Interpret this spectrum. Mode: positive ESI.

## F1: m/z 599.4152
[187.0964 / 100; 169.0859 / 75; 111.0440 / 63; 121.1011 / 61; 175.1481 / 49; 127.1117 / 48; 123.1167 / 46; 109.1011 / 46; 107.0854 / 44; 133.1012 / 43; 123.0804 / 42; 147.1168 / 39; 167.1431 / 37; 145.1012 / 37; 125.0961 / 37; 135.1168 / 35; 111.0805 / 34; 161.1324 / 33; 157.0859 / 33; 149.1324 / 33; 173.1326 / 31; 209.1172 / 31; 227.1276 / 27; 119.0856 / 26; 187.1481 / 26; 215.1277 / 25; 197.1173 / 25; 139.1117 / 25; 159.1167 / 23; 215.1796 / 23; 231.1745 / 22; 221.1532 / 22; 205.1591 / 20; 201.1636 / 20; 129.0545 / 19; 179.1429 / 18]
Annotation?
Ion formula probably C33H59O9+. Estimated probability 0.64. Eluted at 6.8 min.

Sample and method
Sample origin: Streptomyces sp.
Instrument: Q Exactive
Material: culture extract
Method: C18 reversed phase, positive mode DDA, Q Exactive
Extract: methanol
Medium: ISP-2 agar
Time: 14 days
Dataset: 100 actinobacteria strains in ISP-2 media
